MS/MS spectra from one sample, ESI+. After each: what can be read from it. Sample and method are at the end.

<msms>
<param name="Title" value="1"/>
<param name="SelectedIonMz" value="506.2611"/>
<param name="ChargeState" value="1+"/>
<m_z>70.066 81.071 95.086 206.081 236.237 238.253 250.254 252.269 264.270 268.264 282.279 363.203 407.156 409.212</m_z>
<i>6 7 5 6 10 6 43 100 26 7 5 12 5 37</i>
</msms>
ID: Fragments with one fitting formula: 95.086 C7H11+, 81.071 C6H9+, 70.066 C4H8N+. Ranked ion formulas (unconfirmed): C23H40NO11+, score 0.14. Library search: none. Retention time: 12.8 min.

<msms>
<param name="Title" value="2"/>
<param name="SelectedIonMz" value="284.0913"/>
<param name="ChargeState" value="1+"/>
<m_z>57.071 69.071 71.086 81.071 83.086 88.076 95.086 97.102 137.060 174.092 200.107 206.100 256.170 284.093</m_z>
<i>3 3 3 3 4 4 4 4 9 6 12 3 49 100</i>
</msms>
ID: Fragments with one fitting formula: 97.102 C7H13+, 95.086 C7H11+, 88.076 C4H10NO+, 83.086 C6H11+, 81.071 C6H9+, 71.086 C5H11+, 69.071 C5H9+, 57.071 C4H9+. No confident formula. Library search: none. Retention time: 12.8 min.

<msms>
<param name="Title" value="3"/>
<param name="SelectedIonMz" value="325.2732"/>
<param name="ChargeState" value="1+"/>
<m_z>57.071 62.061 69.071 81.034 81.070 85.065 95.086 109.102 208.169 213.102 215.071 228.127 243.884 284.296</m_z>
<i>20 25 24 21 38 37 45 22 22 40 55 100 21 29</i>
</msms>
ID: Best ion formula, uncertain: C20H37O3+. Retention time: 12.8 min.

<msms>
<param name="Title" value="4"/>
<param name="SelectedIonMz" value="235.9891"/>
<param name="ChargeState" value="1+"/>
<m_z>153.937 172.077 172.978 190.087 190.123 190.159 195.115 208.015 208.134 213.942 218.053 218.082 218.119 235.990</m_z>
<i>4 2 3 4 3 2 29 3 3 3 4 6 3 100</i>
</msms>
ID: No confident formula. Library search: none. Retention time: 12.8 min.

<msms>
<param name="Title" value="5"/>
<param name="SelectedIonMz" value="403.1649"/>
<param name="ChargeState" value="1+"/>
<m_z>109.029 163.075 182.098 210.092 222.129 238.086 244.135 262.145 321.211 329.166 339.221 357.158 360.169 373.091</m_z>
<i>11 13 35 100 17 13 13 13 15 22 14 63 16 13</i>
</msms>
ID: Likely formula C24H22N2O4 ([M+H]+, ion C24H23N2O4+). Likely class: Carboxylic acids and derivatives. Retention time: 12.8 min.
Fragment ions: 109.029 C6H5O2+ | 163.075 C10H11O2+ | 182.098 C13H12N+ | 210.092 C14H12NO+ | 222.129 C16H16N+ | 244.135 C15H18NO2+ | 329.166 C22H21N2O+ loss of C2H2O3

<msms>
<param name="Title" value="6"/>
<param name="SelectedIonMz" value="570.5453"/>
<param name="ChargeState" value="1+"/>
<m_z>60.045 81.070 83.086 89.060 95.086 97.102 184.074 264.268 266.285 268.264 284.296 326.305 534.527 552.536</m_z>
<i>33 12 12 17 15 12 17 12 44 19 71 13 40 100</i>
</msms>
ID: Ion formula C35H72NO4+; adduct and structure open. Retention time: 12.8 min.
Fragment ions: 60.045 C2H6NO+ | 81.070 C6H9+ | 83.086 C6H11+ | 95.086 C7H11+ | 97.102 C7H13+ | 266.285 C18H36N+ | 268.264 C17H34NO+ | 284.296 C18H38NO+ | 534.527 C35H68NO2+ loss of 2 H2O

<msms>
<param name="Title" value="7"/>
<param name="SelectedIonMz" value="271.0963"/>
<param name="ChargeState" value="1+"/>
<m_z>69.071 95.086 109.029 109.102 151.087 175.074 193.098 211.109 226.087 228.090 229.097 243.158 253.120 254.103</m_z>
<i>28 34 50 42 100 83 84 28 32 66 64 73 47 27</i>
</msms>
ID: Ion formula C16H15O4+; adduct and structure open. This scan alone may not settle the call. Retention time: 12.8 min.

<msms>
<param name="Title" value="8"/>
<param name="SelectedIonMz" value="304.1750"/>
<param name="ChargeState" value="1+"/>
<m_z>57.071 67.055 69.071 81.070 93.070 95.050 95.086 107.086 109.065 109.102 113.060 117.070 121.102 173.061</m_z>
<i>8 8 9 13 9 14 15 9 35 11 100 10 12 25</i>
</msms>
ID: Best ion formula, uncertain: C14H26NO6+. Retention time: 12.8 min.
Candidates for C14H22O6 [M+NH4]+, with the chance of each: C=C(C)C(=O)OCCOCCOCCOC(=O)C(=C)C: 0.30 | not listed: 0.70
Fragment ions: 57.071 C4H9+ | 67.055 C5H7+ | 69.071 C5H9+ | 81.070 C6H9+ | 93.070 C7H9+ | 95.050 C6H7O+ | 95.086 C7H11+ | 107.086 C8H11+ | 109.065 C7H9O+ | 109.102 C8H13+ | 113.060 C6H9O2+ | 117.070 C9H9+ | 121.102 C9H13+ | 173.061 C11H9O2+

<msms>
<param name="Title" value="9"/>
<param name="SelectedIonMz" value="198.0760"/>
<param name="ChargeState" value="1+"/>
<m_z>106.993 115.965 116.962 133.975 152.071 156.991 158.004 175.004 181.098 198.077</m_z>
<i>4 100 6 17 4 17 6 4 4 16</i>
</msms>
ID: Best ion formula, uncertain: C9H12NO4+. Some main peaks are unassigned, so the spectrum may be mixed. Retention time: 12.8 min.

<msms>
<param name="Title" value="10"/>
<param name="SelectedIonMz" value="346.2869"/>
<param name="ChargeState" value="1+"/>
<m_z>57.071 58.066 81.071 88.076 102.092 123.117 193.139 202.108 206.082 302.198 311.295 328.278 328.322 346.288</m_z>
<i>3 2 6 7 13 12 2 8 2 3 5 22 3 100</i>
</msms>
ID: Mass differences fit H2O to 328.278. Fragments with one fitting formula: 123.117 C9H15+, 102.092 C5H12NO+, 88.076 C4H10NO+, 81.071 C6H9+, 58.066 C3H8N+, 57.071 C4H9+. Ranked ion formulas (unconfirmed): C19H41NO2P+, score 0.15. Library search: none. Retention time: 12.8 min.

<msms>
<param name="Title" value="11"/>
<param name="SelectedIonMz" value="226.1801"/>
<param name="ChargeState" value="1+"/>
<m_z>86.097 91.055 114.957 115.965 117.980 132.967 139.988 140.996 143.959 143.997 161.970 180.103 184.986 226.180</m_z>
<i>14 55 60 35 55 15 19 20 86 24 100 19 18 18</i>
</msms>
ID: Best ion formula, uncertain: C13H24NO2+. The call may need more than this one scan. Some main peaks are unassigned, so the spectrum may be mixed. Retention time: 12.9 min.

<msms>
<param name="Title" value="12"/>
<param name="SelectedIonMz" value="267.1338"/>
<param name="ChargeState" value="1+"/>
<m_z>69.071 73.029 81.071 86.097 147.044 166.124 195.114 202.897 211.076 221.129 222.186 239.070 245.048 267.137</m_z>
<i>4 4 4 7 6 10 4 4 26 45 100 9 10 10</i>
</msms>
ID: Best ion formula, uncertain: C13H19N2O4+. The call may need more than this one scan. Some main peaks are unassigned, so the spectrum may be mixed. Retention time: 12.9 min.

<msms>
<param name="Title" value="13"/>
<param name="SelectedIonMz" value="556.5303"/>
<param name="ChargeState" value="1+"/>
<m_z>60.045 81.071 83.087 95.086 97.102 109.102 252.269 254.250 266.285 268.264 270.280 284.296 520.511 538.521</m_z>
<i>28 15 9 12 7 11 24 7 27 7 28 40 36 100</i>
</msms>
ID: Probably Cer 34:0;O3, C34H69NO4, as [M+H]+. Retention time: 12.9 min.
Fragment ions: 60.045 C2H6NO+ | 81.071 C6H9+ | 83.087 C6H11+ | 95.086 C7H11+ | 97.102 C7H13+ | 109.102 C8H13+ | 252.269 C17H34N+ | 266.285 C18H36N+ | 270.280 C17H36NO+ | 284.296 C18H38NO+ | 520.511 C34H66NO2+ loss of 2 H2O | 538.521 C34H68NO3+ loss of H2O

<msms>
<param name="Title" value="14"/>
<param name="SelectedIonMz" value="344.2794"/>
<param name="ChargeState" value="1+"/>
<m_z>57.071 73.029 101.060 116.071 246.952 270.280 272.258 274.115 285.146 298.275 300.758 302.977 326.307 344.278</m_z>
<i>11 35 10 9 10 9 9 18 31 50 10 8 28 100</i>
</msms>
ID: Mass differences fit CH2O2 to 298.275, C2H2O3 to 270.280. Fragments with one fitting formula: 116.071 C5H10NO2+, 101.060 C5H9O2+, 73.029 C3H5O2+, 57.071 C4H9+. No confident formula. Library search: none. Retention time: 12.9 min.

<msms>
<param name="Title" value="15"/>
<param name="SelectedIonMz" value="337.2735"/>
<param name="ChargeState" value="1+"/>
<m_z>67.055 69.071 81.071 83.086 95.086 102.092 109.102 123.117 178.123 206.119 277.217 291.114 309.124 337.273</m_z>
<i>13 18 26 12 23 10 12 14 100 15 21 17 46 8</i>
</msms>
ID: Ion formula C21H37O3+; adduct and structure open. Some main peaks are unassigned, so the spectrum may be mixed. Retention time: 12.9 min.

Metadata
Source given for the study: cereal vinegar sediment (food)
Acquired on: Q Exactive HF-X
Study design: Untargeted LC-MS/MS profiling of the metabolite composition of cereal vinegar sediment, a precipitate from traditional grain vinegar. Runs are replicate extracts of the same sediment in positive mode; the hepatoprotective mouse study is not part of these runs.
Extract: 80% methanol
Material: cereal vinegar sediment
Method: positive mode, HSS T3, Q Exactive HF-X
Dataset: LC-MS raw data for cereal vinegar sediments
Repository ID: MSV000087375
